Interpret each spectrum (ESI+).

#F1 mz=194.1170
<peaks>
89.9383 : 0.06
90.9021 : 0.07
90.9764 : 0.07
97.9541 : 0.08
100.9345 : 0.06
107.0494 : 0.51 "C7H7O+ (C4H9NO lost)"
108.0505 : 0.06
108.9487 : 0.04
114.9525 : 0.05
118.9446 : 0.04
123.9626 : 0.06
129.9600 : 0.07
131.9491 : 0.06
132.0030 : 0.07
135.0443 : 1.00 "C8H7O2+ (C3H9N lost)"
135.0933 : 0.08
136.0464 : 0.05
148.8768 : 0.11
150.9262 : 0.03
154.9402 : 0.05
164.9131 : 0.06
168.9288 : 0.06
172.9061 : 0.08
194.1201 : 0.05
</peaks>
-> The ion is C11H16NO2+. A better scan would help confirm this. (p = 0.98). RT 55 s.
Structure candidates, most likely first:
- (4-carboxyphenyl)methyl-trimethylazanium, C[N+](C)(C)Cc1ccc(C(=O)O)cc1 as [M]+: 13%
- 2-phenyl-2-(trimethylazaniumyl)acetate, C[N+](C)(C)C(C(=O)[O-])c1ccccc1 as [M+H]+: 3%
- C[N+](C)(C)CC(=O)c1ccc(O)cc1 as [M]+ (in silico): 3%
- not listed: 81%

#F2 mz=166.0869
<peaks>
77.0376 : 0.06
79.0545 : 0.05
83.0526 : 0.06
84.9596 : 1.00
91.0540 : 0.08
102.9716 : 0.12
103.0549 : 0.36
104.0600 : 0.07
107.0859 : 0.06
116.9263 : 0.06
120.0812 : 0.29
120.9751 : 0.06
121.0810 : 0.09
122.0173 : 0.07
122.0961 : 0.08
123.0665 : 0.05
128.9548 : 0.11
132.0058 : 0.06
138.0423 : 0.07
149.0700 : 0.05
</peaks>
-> The ion is C9H12NO2+. Some main peaks are unassigned, so the spectrum may be mixed. RT 65 s.

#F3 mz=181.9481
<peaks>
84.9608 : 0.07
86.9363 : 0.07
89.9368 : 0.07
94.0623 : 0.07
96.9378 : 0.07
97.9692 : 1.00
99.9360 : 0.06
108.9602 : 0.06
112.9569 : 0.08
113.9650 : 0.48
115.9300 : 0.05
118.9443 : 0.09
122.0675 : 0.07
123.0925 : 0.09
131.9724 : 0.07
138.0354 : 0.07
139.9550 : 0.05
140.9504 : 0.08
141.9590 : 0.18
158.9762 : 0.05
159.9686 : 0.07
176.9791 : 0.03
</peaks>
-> Likely inorganic or metal-containing ion. (p = 0.65). RT 84 s.

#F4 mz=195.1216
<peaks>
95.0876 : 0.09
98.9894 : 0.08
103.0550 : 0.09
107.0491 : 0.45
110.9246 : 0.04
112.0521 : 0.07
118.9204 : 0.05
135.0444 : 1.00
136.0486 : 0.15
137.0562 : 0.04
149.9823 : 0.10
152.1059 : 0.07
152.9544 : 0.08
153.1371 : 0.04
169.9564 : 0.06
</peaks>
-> Best ion formula, uncertain: C11H16NO2+. The selected precursor is its M+1 isotope peak. (p = 0.84). RT 87 s.

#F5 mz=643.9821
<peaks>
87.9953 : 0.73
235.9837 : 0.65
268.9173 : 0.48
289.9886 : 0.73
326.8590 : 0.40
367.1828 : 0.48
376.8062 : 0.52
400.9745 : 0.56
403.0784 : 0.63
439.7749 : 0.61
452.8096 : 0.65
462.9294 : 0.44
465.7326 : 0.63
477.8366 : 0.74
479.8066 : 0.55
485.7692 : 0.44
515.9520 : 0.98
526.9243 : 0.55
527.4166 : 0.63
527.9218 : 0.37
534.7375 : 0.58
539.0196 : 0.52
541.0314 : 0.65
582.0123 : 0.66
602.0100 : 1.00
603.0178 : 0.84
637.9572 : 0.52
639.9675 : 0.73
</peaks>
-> Likely inorganic or metal-containing ion. (p = 0.65). RT 118 s.

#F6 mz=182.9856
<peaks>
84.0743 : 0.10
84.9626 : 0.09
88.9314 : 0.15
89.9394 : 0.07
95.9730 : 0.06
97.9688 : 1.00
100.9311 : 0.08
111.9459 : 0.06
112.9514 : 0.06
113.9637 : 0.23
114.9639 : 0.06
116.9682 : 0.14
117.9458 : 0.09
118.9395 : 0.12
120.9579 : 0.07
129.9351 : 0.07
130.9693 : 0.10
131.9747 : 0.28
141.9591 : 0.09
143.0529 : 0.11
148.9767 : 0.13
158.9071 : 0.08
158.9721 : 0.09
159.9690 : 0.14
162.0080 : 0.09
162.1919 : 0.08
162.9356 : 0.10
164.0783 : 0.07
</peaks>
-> Likely inorganic or metal-containing ion. (p = 0.65). RT 119 s.

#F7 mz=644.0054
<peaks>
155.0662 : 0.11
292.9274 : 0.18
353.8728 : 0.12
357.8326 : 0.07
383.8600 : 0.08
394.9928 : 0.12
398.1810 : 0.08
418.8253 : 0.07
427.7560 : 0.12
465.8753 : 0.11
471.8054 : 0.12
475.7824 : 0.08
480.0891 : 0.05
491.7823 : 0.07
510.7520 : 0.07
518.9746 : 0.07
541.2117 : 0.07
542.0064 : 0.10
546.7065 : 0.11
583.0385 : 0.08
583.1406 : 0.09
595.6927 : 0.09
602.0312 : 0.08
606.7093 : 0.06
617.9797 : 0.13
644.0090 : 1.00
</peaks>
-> Likely inorganic or metal-containing ion. (p = 0.65). RT 129 s.

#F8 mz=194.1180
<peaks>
79.0554 : 0.05
84.9606 : 0.02
91.0552 : 0.03
98.9757 : 0.04
100.9458 : 0.03
106.0736 : 0.02
107.0498 : 0.67 "C7H7O+ (C4H9NO lost)"
108.0496 : 0.05
110.9762 : 0.02
116.9970 : 0.03
119.9666 : 0.03
124.9911 : 0.03
131.9321 : 0.02
132.9261 : 0.03
134.8363 : 0.03
135.0444 : 1.00 "C8H7O2+ (C3H9N lost)"
136.0469 : 0.06
136.9342 : 0.02
149.9614 : 0.03
150.0131 : 0.03
151.0288 : 0.03
156.9552 : 0.02
162.8985 : 0.02
168.0365 : 0.02
170.9225 : 0.04
175.0051 : 0.04
186.1363 : 0.04
194.1166 : 0.17 "C11H16NO2+ precursor"
</peaks>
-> The ion is C11H16NO2+. A better scan would help confirm this. (p = 0.97). RT 132 s.

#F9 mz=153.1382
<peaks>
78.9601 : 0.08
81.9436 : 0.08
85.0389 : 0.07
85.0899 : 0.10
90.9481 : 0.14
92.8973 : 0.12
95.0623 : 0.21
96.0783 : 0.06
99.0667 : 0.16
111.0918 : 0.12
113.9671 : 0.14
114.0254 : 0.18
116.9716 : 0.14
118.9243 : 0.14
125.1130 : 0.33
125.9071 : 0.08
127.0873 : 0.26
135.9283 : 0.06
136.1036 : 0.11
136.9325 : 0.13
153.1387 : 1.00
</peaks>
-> The ion is C9H17N2+. A better scan would help confirm this. Some main peaks are unassigned, so the spectrum may be mixed. RT 135 s.

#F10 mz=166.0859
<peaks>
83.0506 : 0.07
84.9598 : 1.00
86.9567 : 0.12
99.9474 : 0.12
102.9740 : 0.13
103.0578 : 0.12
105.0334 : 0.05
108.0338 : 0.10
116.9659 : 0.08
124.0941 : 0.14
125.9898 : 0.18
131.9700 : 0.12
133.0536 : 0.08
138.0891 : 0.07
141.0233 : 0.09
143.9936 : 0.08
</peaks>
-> Best ion formula, uncertain: C9H12NO2+. Some main peaks are unassigned, so the spectrum may be mixed. RT 136 s.

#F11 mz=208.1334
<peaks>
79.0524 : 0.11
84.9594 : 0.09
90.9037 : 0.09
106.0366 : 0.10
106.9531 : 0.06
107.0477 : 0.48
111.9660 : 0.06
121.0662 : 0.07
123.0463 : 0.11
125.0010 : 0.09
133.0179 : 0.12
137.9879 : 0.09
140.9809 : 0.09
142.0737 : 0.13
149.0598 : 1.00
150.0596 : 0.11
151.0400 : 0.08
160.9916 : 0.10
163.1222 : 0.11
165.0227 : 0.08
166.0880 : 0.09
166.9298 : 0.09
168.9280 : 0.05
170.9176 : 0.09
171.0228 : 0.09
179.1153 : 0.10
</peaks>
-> The ion is C12H18NO2+. RT 136 s.

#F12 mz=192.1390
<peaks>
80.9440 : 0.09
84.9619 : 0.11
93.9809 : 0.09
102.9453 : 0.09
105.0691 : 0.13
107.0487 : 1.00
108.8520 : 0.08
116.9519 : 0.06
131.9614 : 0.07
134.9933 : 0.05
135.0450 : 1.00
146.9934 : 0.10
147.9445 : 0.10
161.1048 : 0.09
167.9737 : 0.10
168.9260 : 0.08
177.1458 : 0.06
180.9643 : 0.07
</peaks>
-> Best ion formula, uncertain: C12H18NO+. A better scan would help confirm this. Some main peaks are unassigned, so the spectrum may be mixed. RT 138 s.

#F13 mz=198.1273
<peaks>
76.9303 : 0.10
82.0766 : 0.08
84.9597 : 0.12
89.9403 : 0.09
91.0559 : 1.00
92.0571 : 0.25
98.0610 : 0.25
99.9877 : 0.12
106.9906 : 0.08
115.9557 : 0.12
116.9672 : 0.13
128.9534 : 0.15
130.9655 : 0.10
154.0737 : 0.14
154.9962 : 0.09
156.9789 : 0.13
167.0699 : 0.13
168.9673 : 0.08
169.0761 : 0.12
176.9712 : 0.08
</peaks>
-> The ion is C14H16N+. A better scan would help confirm this. Some main peaks are unassigned, so the spectrum may be mixed. RT 158 s.

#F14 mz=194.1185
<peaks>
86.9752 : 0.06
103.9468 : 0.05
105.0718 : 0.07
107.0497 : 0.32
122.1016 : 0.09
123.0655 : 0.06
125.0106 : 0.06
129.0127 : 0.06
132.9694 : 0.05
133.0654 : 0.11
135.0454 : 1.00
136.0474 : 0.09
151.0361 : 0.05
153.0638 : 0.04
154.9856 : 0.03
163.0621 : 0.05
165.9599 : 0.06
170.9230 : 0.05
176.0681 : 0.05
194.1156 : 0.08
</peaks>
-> The ion is C11H16NO2+. A better scan would help confirm this. RT 165 s.

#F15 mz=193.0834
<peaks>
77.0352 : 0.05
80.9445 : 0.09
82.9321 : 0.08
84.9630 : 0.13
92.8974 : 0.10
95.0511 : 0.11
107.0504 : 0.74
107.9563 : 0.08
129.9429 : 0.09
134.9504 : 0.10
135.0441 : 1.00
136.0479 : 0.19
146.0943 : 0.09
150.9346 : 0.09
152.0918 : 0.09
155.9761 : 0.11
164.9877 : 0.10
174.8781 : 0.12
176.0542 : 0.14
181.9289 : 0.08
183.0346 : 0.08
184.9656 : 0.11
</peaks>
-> Best ion formula, uncertain: C7H9N6O+. This ion alone may not settle the call. Some main peaks are unassigned, so the spectrum may be mixed. RT 168 s.

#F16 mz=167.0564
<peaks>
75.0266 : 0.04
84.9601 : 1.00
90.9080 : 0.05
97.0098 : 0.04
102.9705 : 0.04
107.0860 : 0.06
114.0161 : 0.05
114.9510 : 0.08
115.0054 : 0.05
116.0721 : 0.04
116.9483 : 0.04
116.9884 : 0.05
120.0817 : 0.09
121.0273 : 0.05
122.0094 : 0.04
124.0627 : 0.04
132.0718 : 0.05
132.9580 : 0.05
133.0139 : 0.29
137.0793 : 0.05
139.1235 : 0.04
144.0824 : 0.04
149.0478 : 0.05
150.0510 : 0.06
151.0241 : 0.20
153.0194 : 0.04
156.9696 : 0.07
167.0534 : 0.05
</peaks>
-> Best ion formula, uncertain: C6H15OS2+. This ion alone may not settle the call. Some main peaks are unassigned, so the spectrum may be mixed. RT 175 s.

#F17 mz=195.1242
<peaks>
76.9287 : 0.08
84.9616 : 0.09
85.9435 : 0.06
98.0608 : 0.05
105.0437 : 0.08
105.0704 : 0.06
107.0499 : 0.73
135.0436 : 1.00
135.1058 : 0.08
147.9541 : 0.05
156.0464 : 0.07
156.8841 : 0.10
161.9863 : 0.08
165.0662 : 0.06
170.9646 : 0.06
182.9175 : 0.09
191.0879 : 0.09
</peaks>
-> Low-mass fragments fit 98.0608 C5H8NO+. Candidate ion formulas, none certain: C9H15N4O+ (40% of fragment height). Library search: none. RT 194 s.

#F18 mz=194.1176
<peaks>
79.0555 : 0.07
85.9446 : 0.08
91.0534 : 0.07 "C7H7+"
107.0487 : 0.55 "C7H7O+ (C4H9NO lost)"
114.0955 : 0.05
115.9640 : 0.05
120.0578 : 0.06
123.9636 : 0.06
128.9438 : 0.06
129.0262 : 0.05
129.9229 : 0.04
132.0043 : 0.06
134.8844 : 0.06
135.0436 : 1.00 "C8H7O2+ (C3H9N lost)"
136.0445 : 0.10
140.0437 : 0.07
152.9489 : 0.05
154.9414 : 0.04
164.0909 : 0.04
165.0181 : 0.07
167.0878 : 0.07
168.9232 : 0.05
168.9466 : 0.07
175.9127 : 0.04
182.8762 : 0.06
194.1201 : 0.06
</peaks>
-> Best ion formula, uncertain: C11H16NO2+. A better scan would help confirm this. (p = 0.90). RT 200 s.

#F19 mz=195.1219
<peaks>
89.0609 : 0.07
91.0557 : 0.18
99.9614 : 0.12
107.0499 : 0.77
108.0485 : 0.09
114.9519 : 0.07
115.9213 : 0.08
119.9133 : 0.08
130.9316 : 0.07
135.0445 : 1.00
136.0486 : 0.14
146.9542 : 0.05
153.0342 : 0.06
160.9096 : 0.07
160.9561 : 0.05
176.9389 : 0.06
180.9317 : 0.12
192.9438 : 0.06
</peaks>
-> Best ion formula, uncertain: C11H16NO2+. The selected precursor is its M+1 isotope peak. (p = 0.70). RT 217 s.

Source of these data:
Acquired on: maXis
Sample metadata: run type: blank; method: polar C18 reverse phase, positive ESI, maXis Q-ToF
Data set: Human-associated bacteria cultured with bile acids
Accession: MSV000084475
